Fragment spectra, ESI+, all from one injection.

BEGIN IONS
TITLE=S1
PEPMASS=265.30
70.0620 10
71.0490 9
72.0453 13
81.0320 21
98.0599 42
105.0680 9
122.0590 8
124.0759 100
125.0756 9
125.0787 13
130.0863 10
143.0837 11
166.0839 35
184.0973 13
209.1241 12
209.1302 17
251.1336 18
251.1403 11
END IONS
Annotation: Formula: undetermined. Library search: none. It comes off at 733 s.

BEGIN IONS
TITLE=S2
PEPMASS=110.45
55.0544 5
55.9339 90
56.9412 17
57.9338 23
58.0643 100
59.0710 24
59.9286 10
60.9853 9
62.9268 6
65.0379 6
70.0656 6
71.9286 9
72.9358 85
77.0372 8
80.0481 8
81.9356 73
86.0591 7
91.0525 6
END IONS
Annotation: Formula: undetermined. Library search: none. It comes off at 730 s.

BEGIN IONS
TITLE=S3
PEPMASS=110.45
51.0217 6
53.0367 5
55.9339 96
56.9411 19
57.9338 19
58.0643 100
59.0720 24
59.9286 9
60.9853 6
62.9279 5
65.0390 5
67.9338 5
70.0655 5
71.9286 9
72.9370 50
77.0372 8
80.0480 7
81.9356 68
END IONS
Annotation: Formula: undetermined. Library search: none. It comes off at 733 s.

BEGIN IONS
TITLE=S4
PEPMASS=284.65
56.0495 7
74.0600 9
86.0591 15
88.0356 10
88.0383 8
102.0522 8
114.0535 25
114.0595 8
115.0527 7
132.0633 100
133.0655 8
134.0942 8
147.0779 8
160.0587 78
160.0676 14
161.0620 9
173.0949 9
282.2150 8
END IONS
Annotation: Low-mass fragments fit 74.0600 C3H8NO+, 56.0495 C3H6N+. Formula: undetermined. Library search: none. It comes off at 729 s.

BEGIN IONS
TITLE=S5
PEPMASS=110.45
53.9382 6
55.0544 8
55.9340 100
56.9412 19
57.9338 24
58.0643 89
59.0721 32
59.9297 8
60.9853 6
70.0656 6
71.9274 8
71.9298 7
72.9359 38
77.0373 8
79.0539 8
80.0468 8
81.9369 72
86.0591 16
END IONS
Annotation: Formula: undetermined. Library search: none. It comes off at 729 s.

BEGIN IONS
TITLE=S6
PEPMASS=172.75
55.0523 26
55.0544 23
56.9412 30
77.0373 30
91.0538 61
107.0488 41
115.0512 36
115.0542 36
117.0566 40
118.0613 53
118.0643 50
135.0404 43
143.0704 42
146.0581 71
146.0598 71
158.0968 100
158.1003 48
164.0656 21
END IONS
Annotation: Formula: undetermined. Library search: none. It comes off at 728 s.

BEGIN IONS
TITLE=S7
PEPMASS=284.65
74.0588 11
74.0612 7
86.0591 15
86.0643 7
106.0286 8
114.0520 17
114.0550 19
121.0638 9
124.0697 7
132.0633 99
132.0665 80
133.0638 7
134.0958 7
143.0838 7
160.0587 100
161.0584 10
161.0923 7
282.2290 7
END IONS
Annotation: Formula: undetermined. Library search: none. It comes off at 732 s.

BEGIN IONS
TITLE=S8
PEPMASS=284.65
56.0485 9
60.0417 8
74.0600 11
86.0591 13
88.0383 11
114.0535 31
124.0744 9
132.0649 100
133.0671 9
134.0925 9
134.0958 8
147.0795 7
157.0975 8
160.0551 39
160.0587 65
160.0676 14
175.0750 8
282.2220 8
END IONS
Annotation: Low-mass fragments fit 74.0600 C3H8NO+. Formula: undetermined. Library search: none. It comes off at 729 s.

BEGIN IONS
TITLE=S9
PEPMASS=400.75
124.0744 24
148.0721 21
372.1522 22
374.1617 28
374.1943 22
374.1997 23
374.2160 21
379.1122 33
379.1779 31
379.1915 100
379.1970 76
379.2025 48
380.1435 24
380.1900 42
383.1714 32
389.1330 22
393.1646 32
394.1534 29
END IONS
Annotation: Formula: undetermined. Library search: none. It comes off at 730 s.

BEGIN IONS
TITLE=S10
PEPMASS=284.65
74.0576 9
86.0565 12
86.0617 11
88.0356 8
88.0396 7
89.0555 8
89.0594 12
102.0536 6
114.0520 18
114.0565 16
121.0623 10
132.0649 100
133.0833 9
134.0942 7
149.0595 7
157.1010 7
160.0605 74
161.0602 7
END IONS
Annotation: Formula: undetermined. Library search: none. It comes off at 728 s.

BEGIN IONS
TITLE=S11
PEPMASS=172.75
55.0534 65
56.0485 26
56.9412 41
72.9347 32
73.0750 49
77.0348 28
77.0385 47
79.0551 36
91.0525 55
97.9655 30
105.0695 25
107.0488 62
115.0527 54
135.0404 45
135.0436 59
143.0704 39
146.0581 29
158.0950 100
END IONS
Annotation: Formula: undetermined. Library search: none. It comes off at 729 s.

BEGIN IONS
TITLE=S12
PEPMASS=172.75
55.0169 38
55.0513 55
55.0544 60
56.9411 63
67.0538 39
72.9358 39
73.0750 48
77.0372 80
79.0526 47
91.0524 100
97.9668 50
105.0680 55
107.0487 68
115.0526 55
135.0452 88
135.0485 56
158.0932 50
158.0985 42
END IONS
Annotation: Formula: undetermined. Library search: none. It comes off at 733 s.

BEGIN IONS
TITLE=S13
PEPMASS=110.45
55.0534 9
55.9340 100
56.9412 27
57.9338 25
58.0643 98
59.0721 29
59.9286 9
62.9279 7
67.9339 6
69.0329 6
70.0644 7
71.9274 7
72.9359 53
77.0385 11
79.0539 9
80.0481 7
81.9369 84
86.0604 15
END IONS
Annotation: Formula: undetermined. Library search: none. It comes off at 728 s.

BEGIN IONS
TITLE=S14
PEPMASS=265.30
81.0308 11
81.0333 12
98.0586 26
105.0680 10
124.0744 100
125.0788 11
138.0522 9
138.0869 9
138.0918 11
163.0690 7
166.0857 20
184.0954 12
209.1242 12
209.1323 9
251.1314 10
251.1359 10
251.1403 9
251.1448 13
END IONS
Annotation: Formula: undetermined. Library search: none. It comes off at 731 s.

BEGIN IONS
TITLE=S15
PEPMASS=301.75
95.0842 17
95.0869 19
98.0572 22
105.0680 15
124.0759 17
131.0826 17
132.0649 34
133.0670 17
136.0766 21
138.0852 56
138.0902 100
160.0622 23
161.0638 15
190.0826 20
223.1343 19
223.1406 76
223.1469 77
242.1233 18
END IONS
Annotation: Formula: undetermined. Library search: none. It comes off at 732 s.

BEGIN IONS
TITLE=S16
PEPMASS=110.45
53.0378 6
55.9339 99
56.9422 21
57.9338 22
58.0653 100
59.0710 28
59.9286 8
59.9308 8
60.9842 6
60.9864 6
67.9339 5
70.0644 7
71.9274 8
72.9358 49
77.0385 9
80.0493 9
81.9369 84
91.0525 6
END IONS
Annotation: Formula: undetermined. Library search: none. It comes off at 732 s.

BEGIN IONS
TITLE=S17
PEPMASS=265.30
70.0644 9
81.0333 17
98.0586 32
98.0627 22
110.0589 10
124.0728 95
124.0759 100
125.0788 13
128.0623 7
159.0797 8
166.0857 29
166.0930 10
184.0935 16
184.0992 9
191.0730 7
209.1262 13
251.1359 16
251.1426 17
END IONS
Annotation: Formula: undetermined. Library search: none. It comes off at 732 s.

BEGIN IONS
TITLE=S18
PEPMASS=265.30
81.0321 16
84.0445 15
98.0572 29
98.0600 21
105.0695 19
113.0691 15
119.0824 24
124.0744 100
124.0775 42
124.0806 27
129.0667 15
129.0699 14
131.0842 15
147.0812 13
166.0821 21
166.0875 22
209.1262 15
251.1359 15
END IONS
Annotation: Formula: undetermined. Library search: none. It comes off at 731 s.

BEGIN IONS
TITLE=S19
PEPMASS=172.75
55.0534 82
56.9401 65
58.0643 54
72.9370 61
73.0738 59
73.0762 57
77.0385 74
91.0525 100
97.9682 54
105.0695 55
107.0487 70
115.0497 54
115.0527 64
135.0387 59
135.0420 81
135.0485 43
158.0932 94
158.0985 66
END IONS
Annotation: Formula: undetermined. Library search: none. It comes off at 731 s.

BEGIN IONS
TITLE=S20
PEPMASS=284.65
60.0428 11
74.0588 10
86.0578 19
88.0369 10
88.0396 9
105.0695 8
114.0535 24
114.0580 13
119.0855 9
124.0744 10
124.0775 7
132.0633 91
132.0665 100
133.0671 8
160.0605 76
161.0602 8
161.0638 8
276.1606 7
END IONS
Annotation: Formula: undetermined. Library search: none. It comes off at 730 s.

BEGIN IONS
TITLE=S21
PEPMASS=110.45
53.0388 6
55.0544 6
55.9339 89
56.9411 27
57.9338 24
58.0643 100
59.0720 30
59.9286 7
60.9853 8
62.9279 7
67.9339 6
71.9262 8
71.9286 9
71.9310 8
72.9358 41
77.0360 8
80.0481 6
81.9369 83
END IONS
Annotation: Formula: undetermined. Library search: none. It comes off at 731 s.

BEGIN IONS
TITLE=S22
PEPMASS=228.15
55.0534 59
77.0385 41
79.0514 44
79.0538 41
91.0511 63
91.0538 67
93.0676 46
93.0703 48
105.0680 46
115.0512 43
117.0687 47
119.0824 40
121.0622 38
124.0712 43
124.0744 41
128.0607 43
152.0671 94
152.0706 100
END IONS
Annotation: Low-mass fragments fit 93.0703 C7H9+, 79.0538 C6H7+, 77.0385 C6H5+. Formula: undetermined. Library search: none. It comes off at 731 s.

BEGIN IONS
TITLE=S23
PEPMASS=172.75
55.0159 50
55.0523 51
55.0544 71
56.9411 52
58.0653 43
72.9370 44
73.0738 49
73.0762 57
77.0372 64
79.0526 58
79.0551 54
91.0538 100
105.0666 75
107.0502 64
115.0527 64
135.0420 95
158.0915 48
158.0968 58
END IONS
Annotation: Formula: undetermined. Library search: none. It comes off at 732 s.

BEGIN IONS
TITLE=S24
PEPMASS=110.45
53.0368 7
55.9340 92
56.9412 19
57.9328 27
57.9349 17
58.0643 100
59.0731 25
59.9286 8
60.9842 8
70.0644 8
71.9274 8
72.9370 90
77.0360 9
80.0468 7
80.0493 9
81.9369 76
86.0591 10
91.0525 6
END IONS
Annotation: Formula: undetermined. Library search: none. It comes off at 729 s.

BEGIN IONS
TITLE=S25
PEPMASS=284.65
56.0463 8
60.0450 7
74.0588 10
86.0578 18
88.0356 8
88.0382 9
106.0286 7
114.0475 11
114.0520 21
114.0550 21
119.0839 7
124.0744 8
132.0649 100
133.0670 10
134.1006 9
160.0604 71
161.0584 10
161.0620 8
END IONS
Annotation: Formula: undetermined. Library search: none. It comes off at 732 s.

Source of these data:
Species named by the depositors: Water
Material: drinking water passive sampler extract
Method: in-house method, reversed-phase LC-HRMS
Keywords: Network
